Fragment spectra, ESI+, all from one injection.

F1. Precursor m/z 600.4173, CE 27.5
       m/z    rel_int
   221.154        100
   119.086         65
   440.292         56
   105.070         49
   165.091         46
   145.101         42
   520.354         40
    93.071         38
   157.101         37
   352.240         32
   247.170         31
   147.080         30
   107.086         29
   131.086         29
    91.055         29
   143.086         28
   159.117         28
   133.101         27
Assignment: Small ions: 165.091 C10H13O2+, 159.117 C12H15+, 157.101 C12H13+, 147.080 C10H11O+, 145.101 C11H13+, 143.086 C11H11+, 133.101 C10H13+, 131.086 C10H11+, 119.086 C9H11+, 107.086 C8H11+, 105.070 C8H9+, 93.071 C7H9+, 91.055 C7H7+. Formula candidates: C36H59NO4P+ 0.22.

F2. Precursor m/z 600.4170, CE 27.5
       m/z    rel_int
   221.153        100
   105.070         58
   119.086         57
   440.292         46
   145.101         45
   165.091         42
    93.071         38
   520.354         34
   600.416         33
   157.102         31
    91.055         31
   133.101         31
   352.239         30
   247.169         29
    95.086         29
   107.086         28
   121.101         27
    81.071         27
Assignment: Small ions: 157.102 C12H13+, 145.101 C11H13+, 133.101 C10H13+, 121.101 C9H13+, 119.086 C9H11+, 107.086 C8H11+, 105.070 C8H9+, 95.086 C7H11+, 93.071 C7H9+, 91.055 C7H7+.

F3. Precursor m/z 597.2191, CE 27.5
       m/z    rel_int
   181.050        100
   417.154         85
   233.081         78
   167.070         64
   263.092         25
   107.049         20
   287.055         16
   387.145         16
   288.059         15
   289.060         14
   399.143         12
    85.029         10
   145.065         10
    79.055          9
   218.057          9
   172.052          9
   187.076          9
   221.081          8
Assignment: Tentatively COc1cc(C(=O)C2COC(c3cc(OC)c(OC4OC(CO)C(O)C(O)C4O)c(OC)c3)C2CO)cc(OC)c1O or a related isomer (C28H36O14, [M+H]+). Class: Lignan glycosides. Confidence 0.51.
Fragment ions: m/z 417.154 C22H25O8+; m/z 387.145 C21H23O7+; m/z 263.092 C14H15O5+; m/z 233.081 C13H13O4+; m/z 221.081 C12H13O4+; m/z 187.076 C12H11O2+; m/z 181.050 C9H9O4+; m/z 167.070 C9H11O3+; m/z 145.065 C10H9O+; m/z 107.049 C7H7O+; m/z 85.029 C4H5O2+; m/z 79.055 C6H7+

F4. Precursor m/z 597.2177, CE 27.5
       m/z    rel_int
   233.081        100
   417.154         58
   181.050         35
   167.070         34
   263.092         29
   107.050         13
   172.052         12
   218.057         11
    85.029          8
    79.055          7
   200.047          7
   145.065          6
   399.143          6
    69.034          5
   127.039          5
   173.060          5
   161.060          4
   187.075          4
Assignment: Tentatively COc1cc(C(=O)C2COC(c3cc(OC)c(OC4OC(CO)C(O)C(O)C4O)c(OC)c3)C2CO)cc(OC)c1O or a related isomer (C28H36O14, [M+H]+). Class: Lignan glycosides. Confidence 0.51.
Fragment ions: m/z 417.154 C22H25O8+; m/z 263.092 C14H15O5+; m/z 233.081 C13H13O4+; m/z 218.057 C12H10O4+•; m/z 181.050 C9H9O4+; m/z 173.060 C11H9O2+; m/z 172.052 C11H8O2+•; m/z 167.070 C9H11O3+; m/z 145.065 C10H9O+; m/z 127.039 C6H7O3+; m/z 107.050 C7H7O+; m/z 85.029 C4H5O2+; m/z 79.055 C6H7+; m/z 69.034 C4H5O+

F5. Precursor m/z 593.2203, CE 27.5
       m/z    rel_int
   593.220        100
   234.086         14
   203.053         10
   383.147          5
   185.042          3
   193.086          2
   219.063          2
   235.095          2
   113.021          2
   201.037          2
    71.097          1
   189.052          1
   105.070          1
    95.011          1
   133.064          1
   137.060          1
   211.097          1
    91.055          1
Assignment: Tentatively Rourinoside, COc1cc(C(OC2OC(CO)C(O)C(O)C2O)C(CO)Oc2c(OC)cc(CCCO)cc2OC)ccc1O or a related isomer (C27H38O13, [M+Na]+). Class: Lignan glycosides. Confidence 0.53.
Fragment ions: m/z 593.220 C27H38NaO13+ (precursor); m/z 383.147 C20H24NaO6+; m/z 235.095 C11H16NaO4+; m/z 234.086 C11H15NaO4+•; m/z 219.063 C10H12NaO4+; m/z 211.097 C11H15O4+; m/z 203.053 C6H12NaO6+; m/z 201.037 C6H10NaO6+; m/z 193.086 C11H13O3+; m/z 189.052 C9H10NaO3+; m/z 185.042 C6H10NaO5+; m/z 137.060 C8H9O2+; m/z 133.064 C9H9O+; m/z 113.021 C3H6NaO3+; m/z 105.070 C8H9+; m/z 95.011 C3H4NaO2+; m/z 91.055 C7H7+
Possible structures for C27H38O13 [M+Na]+ (probability): Rourinoside, COc1cc(C(OC2OC(CO)C(O)C(O)C2O)C(CO)Oc2c(OC)cc(CCCO)cc2OC)ccc1O: 53%; not listed: 47%

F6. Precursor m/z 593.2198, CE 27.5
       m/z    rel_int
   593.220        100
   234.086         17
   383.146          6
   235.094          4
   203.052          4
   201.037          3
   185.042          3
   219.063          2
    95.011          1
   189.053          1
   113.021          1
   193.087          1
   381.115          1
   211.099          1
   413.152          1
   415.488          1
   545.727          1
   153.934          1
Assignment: Tentatively Rourinoside, COc1cc(C(OC2OC(CO)C(O)C(O)C2O)C(CO)Oc2c(OC)cc(CCCO)cc2OC)ccc1O or a related isomer (C27H38O13, [M+Na]+). Class: Lignan glycosides. Confidence 0.52.
Fragment ions: m/z 593.220 C27H38NaO13+ (precursor); m/z 383.146 C20H24NaO6+; m/z 234.086 C11H15NaO4+•; m/z 219.063 C10H12NaO4+; m/z 203.052 C6H12NaO6+; m/z 201.037 C6H10NaO6+; m/z 193.087 C11H13O3+; m/z 189.053 C9H10NaO3+; m/z 185.042 C6H10NaO5+; m/z 113.021 C3H6NaO3+; m/z 95.011 C3H4NaO2+
Possible structures for C27H38O13 [M+Na]+ (probability): Rourinoside, COc1cc(C(OC2OC(CO)C(O)C(O)C2O)C(CO)Oc2c(OC)cc(CCCO)cc2OC)ccc1O: 42%; not listed: 58%

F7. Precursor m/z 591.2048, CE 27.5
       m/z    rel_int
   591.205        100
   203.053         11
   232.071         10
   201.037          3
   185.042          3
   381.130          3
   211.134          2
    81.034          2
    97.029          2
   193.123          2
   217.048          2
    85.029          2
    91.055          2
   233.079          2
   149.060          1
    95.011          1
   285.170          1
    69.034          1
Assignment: Tentatively Guaiacylglycerol beta-sinapyl ether 7-O-glucoside, COc1cc(C(OC2OC(CO)C(O)C(O)C2O)C(CO)Oc2c(OC)cc(C=CCO)cc2OC)ccc1O or a related isomer (C27H36O13, [M+Na]+). Confidence 0.52.
Fragment ions: m/z 591.205 C27H36NaO13+ (precursor); m/z 285.170 C15H25O5+; m/z 233.079 C11H14NaO4+; m/z 232.071 C11H13NaO4+•; m/z 217.048 C10H10NaO4+; m/z 211.134 C12H19O3+; m/z 203.053 C6H12NaO6+; m/z 201.037 C6H10NaO6+; m/z 193.123 C12H17O2+; m/z 185.042 C6H10NaO5+; m/z 149.060 C9H9O2+; m/z 97.029 C5H5O2+; m/z 95.011 C3H4NaO2+; m/z 91.055 C7H7+; m/z 85.029 C4H5O2+; m/z 81.034 C5H5O+; m/z 69.034 C4H5O+
Possible structures for C27H36O13 [M+Na]+ (probability): Guaiacylglycerol beta-sinapyl ether 7-O-glucoside, COc1cc(C(OC2OC(CO)C(O)C(O)C2O)C(CO)Oc2c(OC)cc(C=CCO)cc2OC)ccc1O: 34%; not listed: 66%

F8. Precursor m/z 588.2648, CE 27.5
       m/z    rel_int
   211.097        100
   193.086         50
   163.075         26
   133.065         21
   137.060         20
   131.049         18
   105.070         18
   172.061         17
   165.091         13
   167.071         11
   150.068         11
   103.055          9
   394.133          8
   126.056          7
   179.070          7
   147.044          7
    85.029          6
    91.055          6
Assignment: Tentatively COc1cc(C(O)C(CO)Oc2c(OC)cc(CCCO)cc2OC)ccc1OC1OC(CO)C(O)C(O)C1O or a related isomer (C27H38O13, [M+NH4]+). Class: Lignan glycosides. Confidence 0.52.
Fragment ions: m/z 211.097 C11H15O4+; m/z 193.086 C11H13O3+; m/z 179.070 C10H11O3+; m/z 172.061 C7H10NO4+; m/z 167.071 C9H11O3+; m/z 165.091 C10H13O2+; m/z 163.075 C10H11O2+; m/z 150.068 C9H10O2+•; m/z 147.044 C9H7O2+; m/z 137.060 C8H9O2+; m/z 133.065 C9H9O+; m/z 131.049 C9H7O+; m/z 105.070 C8H9+; m/z 103.055 C8H7+; m/z 91.055 C7H7+; m/z 85.029 C4H5O2+

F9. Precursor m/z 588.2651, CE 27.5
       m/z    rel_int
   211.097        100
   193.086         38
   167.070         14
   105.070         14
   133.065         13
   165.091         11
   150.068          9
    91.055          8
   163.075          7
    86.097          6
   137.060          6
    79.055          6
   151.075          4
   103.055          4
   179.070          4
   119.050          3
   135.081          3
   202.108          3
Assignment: Tentatively COc1cc(C(O)C(CO)Oc2c(OC)cc(CCCO)cc2OC)ccc1OC1OC(CO)C(O)C(O)C1O or a related isomer (C27H38O13, [M+NH4]+). Class: Lignan glycosides. Confidence 0.52.
Fragment ions: m/z 211.097 C11H15O4+; m/z 193.086 C11H13O3+; m/z 167.070 C9H11O3+; m/z 165.091 C10H13O2+; m/z 163.075 C10H11O2+; m/z 137.060 C8H9O2+; m/z 133.065 C9H9O+; m/z 105.070 C8H9+; m/z 91.055 C7H7+; m/z 79.055 C6H7+

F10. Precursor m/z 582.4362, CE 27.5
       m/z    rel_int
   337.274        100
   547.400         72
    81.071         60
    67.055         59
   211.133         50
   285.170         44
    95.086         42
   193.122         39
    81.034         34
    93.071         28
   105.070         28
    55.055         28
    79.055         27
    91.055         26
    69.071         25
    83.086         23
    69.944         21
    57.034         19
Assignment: Best ion formula, uncertain: C33H60NO7+.
Fragment ions: m/z 547.400 C33H55O6+; m/z 337.274 C21H37O3+; m/z 285.170 C15H25O5+; m/z 211.133 C12H19O3+; m/z 193.122 C12H17O2+; m/z 105.070 C8H9+; m/z 95.086 C7H11+; m/z 93.071 C7H9+; m/z 91.055 C7H7+; m/z 83.086 C6H11+; m/z 81.071 C6H9+; m/z 81.034 C5H5O+; m/z 79.055 C6H7+; m/z 69.071 C5H9+; m/z 67.055 C5H7+; m/z 57.034 C3H5O+; m/z 55.055 C4H7+

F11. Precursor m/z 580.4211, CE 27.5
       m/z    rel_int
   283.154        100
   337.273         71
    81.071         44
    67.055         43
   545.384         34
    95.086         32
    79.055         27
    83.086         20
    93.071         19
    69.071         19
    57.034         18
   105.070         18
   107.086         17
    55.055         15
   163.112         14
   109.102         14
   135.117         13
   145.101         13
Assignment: Best ion formula, uncertain: C33H58NO7+.
Fragment ions: m/z 545.384 C33H53O6+; m/z 283.154 C15H23O5+; m/z 163.112 C11H15O+; m/z 145.101 C11H13+; m/z 135.117 C10H15+; m/z 109.102 C8H13+; m/z 107.086 C8H11+; m/z 105.070 C8H9+; m/z 95.086 C7H11+; m/z 93.071 C7H9+; m/z 83.086 C6H11+; m/z 81.071 C6H9+; m/z 79.055 C6H7+; m/z 69.071 C5H9+; m/z 67.055 C5H7+; m/z 57.034 C3H5O+; m/z 55.055 C4H7+

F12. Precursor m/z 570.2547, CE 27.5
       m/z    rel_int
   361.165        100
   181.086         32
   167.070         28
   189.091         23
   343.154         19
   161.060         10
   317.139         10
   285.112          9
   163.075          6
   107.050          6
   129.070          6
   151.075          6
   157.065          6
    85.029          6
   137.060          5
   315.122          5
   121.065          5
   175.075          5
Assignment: Tentatively COc1cc(C2Oc3c(OC)cc(CCCO)cc3C2COC2OC(CO)C(O)C(O)C2O)cc(OC)c1O or a related isomer (C27H36O12, [M+NH4]+). Class: 2-arylbenzofuran flavonoids. Confidence 0.52.
Fragment ions: m/z 361.165 C20H25O6+; m/z 343.154 C20H23O5+; m/z 317.139 C18H21O5+; m/z 285.112 C17H17O4+; m/z 189.091 C12H13O2+; m/z 181.086 C10H13O3+; m/z 175.075 C11H11O2+; m/z 167.070 C9H11O3+; m/z 163.075 C10H11O2+; m/z 161.060 C10H9O2+; m/z 157.065 C11H9O+; m/z 151.075 C9H11O2+; m/z 137.060 C8H9O2+; m/z 129.070 C10H9+; m/z 121.065 C8H9O+; m/z 107.050 C7H7O+; m/z 85.029 C4H5O2+
Possible structures for C27H36O12 [M+NH4]+ (probability): COc1cc(C2Oc3c(OC)cc(CCCO)cc3C2COC2OC(CO)C(O)C(O)C2O)cc(OC)c1O: 29%; not listed: 71%

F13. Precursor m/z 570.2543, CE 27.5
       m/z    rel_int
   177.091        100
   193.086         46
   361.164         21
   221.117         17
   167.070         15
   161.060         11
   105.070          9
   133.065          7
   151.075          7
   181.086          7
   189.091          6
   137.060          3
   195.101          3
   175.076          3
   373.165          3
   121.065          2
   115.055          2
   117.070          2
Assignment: Tentatively COc1cc(C2Oc3c(OC)cc(CCCO)cc3C2COC2OC(CO)C(O)C(O)C2O)cc(OC)c1O or a related isomer (C27H36O12, [M+NH4]+). Class: 2-arylbenzofuran flavonoids. Confidence 0.52.
Fragment ions: m/z 361.164 C20H25O6+; m/z 221.117 C13H17O3+; m/z 193.086 C11H13O3+; m/z 189.091 C12H13O2+; m/z 181.086 C10H13O3+; m/z 177.091 C11H13O2+; m/z 167.070 C9H11O3+; m/z 161.060 C10H9O2+; m/z 151.075 C9H11O2+; m/z 133.065 C9H9O+; m/z 105.070 C8H9+
Possible structures for C27H36O12 [M+NH4]+ (probability): COc1cc(C2Oc3c(OC)cc(CCCO)cc3C2COC2OC(CO)C(O)C(O)C2O)cc(OC)c1O: 25%; not listed: 75%

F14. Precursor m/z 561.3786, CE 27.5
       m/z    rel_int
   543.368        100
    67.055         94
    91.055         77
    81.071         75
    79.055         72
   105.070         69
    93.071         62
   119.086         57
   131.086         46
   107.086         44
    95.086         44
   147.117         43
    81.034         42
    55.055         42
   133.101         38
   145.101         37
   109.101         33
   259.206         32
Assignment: Likely formula C33H52O7 ([M+H]+, ion C33H53O7+). Confidence 0.76.
Fragment ions: m/z 543.368 C33H51O6+; m/z 259.206 C18H27O+; m/z 147.117 C11H15+; m/z 145.101 C11H13+; m/z 133.101 C10H13+; m/z 131.086 C10H11+; m/z 119.086 C9H11+; m/z 109.101 C8H13+; m/z 107.086 C8H11+; m/z 105.070 C8H9+; m/z 95.086 C7H11+; m/z 93.071 C7H9+; m/z 91.055 C7H7+; m/z 81.071 C6H9+; m/z 81.034 C5H5O+; m/z 79.055 C6H7+; m/z 67.055 C5H7+; m/z 55.055 C4H7+

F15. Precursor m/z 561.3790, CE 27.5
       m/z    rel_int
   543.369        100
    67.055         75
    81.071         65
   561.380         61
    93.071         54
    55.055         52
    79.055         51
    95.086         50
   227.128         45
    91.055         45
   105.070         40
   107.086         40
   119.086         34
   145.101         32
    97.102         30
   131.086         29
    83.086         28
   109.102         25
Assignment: Likely formula C33H52O7 ([M+H]+, ion C33H53O7+). Confidence 0.74.
Fragment ions: m/z 561.380 C33H53O7+ (precursor); m/z 543.369 C33H51O6+; m/z 227.128 C12H19O4+; m/z 145.101 C11H13+; m/z 131.086 C10H11+; m/z 119.086 C9H11+; m/z 109.102 C8H13+; m/z 107.086 C8H11+; m/z 105.070 C8H9+; m/z 97.102 C7H13+; m/z 95.086 C7H11+; m/z 93.071 C7H9+; m/z 91.055 C7H7+; m/z 83.086 C6H11+; m/z 81.071 C6H9+; m/z 79.055 C6H7+; m/z 67.055 C5H7+; m/z 55.055 C4H7+

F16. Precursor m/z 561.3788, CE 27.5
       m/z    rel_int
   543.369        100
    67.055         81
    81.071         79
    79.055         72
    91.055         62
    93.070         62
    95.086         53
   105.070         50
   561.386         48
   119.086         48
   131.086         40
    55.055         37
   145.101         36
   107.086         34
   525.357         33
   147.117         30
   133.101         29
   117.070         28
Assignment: Likely formula C33H52O7 ([M+H]+, ion C33H53O7+). Confidence 0.76.
Fragment ions: m/z 561.386 C33H53O7+ (precursor); m/z 543.369 C33H51O6+; m/z 147.117 C11H15+; m/z 145.101 C11H13+; m/z 133.101 C10H13+; m/z 131.086 C10H11+; m/z 119.086 C9H11+; m/z 117.070 C9H9+; m/z 107.086 C8H11+; m/z 105.070 C8H9+; m/z 95.086 C7H11+; m/z 93.070 C7H9+; m/z 91.055 C7H7+; m/z 81.071 C6H9+; m/z 79.055 C6H7+; m/z 67.055 C5H7+; m/z 55.055 C4H7+

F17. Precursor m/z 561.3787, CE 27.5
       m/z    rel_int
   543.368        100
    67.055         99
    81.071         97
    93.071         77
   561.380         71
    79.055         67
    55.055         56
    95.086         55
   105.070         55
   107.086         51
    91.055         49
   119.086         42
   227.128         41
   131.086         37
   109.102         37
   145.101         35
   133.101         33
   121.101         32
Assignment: Likely formula C33H52O7 ([M+H]+, ion C33H53O7+). Confidence 0.74.
Fragment ions: m/z 561.380 C33H53O7+ (precursor); m/z 543.368 C33H51O6+; m/z 227.128 C12H19O4+; m/z 145.101 C11H13+; m/z 133.101 C10H13+; m/z 131.086 C10H11+; m/z 121.101 C9H13+; m/z 119.086 C9H11+; m/z 109.102 C8H13+; m/z 107.086 C8H11+; m/z 105.070 C8H9+; m/z 95.086 C7H11+; m/z 93.071 C7H9+; m/z 91.055 C7H7+; m/z 81.071 C6H9+; m/z 79.055 C6H7+; m/z 67.055 C5H7+; m/z 55.055 C4H7+

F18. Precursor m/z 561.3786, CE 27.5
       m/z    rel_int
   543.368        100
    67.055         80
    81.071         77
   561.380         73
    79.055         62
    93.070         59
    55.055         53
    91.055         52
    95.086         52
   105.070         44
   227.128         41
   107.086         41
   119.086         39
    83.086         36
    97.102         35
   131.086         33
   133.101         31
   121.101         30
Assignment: Likely formula C33H52O7 ([M+H]+, ion C33H53O7+). Confidence 0.73.
Fragment ions: m/z 561.380 C33H53O7+ (precursor); m/z 543.368 C33H51O6+; m/z 227.128 C12H19O4+; m/z 133.101 C10H13+; m/z 131.086 C10H11+; m/z 121.101 C9H13+; m/z 119.086 C9H11+; m/z 107.086 C8H11+; m/z 105.070 C8H9+; m/z 97.102 C7H13+; m/z 95.086 C7H11+; m/z 93.070 C7H9+; m/z 91.055 C7H7+; m/z 83.086 C6H11+; m/z 81.071 C6H9+; m/z 79.055 C6H7+; m/z 67.055 C5H7+; m/z 55.055 C4H7+

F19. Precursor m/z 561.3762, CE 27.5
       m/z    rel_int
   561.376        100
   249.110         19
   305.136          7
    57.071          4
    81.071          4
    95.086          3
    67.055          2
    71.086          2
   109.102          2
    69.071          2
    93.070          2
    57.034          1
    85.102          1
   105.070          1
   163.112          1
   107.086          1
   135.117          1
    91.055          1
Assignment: Best ion formula, uncertain: C31H54NaO7+. Confidence 0.69.
Fragment ions: m/z 561.376 C31H54NaO7+ (precursor); m/z 305.136 C15H22NaO5+; m/z 249.110 C12H18NaO4+; m/z 163.112 C11H15O+; m/z 135.117 C10H15+; m/z 109.102 C8H13+; m/z 107.086 C8H11+; m/z 105.070 C8H9+; m/z 95.086 C7H11+; m/z 93.070 C7H9+; m/z 91.055 C7H7+; m/z 85.102 C6H13+; m/z 81.071 C6H9+; m/z 71.086 C5H11+; m/z 69.071 C5H9+; m/z 67.055 C5H7+; m/z 57.071 C4H9+; m/z 57.034 C3H5O+

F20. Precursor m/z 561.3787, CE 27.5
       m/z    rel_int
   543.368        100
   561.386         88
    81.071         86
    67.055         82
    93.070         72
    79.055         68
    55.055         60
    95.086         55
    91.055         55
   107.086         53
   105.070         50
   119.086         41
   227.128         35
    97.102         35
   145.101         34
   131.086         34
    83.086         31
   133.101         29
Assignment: Small ions: 145.101 C11H13+, 133.101 C10H13+, 131.086 C10H11+, 119.086 C9H11+, 107.086 C8H11+, 105.070 C8H9+, 97.102 C7H13+, 95.086 C7H11+, 93.070 C7H9+, 91.055 C7H7+.

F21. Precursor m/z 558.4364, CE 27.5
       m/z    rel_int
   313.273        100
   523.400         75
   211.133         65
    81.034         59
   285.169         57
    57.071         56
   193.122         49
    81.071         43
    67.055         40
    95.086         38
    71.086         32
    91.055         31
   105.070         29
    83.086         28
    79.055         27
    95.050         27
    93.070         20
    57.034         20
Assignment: The ion is C31H60NO7+. Confidence 0.98.
Fragment ions: m/z 523.400 C31H55O6+; m/z 285.169 C15H25O5+; m/z 211.133 C12H19O3+; m/z 193.122 C12H17O2+; m/z 105.070 C8H9+; m/z 95.086 C7H11+; m/z 95.050 C6H7O+; m/z 93.070 C7H9+; m/z 91.055 C7H7+; m/z 83.086 C6H11+; m/z 81.071 C6H9+; m/z 81.034 C5H5O+; m/z 79.055 C6H7+; m/z 71.086 C5H11+; m/z 67.055 C5H7+; m/z 57.071 C4H9+; m/z 57.034 C3H5O+

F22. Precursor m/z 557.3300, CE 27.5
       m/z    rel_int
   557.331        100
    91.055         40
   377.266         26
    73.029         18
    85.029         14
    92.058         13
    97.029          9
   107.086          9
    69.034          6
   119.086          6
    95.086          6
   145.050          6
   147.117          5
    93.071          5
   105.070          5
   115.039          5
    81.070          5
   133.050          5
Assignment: Small ions: 147.117 C11H15+, 145.050 C6H9O4+, 133.050 C5H9O4+, 119.086 C9H11+, 115.039 C5H7O3+, 107.086 C8H11+, 105.070 C8H9+, 97.029 C5H5O2+, 95.086 C7H11+, 93.071 C7H9+, 91.055 C7H7+, 85.029 C4H5O2+, 81.070 C6H9+.

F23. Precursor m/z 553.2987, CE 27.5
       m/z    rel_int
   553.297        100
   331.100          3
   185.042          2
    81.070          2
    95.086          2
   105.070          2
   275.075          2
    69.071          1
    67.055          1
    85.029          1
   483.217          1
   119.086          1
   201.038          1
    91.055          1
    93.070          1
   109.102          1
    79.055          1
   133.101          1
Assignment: Small ions: 133.101 C10H13+, 119.086 C9H11+, 109.102 C8H13+, 105.070 C8H9+, 95.086 C7H11+, 93.070 C7H9+, 85.029 C4H5O2+, 81.070 C6H9+, 79.055 C6H7+. Formula candidates: C27H46NaO10+ 0.33.

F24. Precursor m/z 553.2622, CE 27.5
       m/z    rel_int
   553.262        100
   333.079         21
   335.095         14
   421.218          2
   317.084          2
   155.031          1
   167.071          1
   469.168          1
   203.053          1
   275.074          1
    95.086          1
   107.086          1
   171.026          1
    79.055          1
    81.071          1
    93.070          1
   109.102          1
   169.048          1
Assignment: Likely formula C26H42O11 ([M+Na]+, ion C26H42NaO11+). Class: Prenol lipids. Confidence 0.78.
Fragment ions: m/z 553.262 C26H42NaO11+ (precursor); m/z 335.095 C11H20NaO10+; m/z 333.079 C11H18NaO10+; m/z 317.084 C11H18NaO9+; m/z 167.071 C9H11O3+; m/z 155.031 C5H8NaO4+

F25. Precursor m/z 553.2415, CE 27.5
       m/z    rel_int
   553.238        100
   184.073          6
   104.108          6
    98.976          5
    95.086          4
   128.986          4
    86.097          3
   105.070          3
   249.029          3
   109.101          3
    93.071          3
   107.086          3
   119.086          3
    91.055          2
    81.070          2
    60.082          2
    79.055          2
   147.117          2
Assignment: Small ions: 147.117 C11H15+, 119.086 C9H11+, 109.101 C8H13+, 107.086 C8H11+, 105.070 C8H9+, 104.108 C5H14NO+, 95.086 C7H11+, 93.071 C7H9+, 91.055 C7H7+, 86.097 C5H12N+, 81.070 C6H9+.

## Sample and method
Source given for the study: Ilex latifolia
Acquired on: Q Exactive
Dataset: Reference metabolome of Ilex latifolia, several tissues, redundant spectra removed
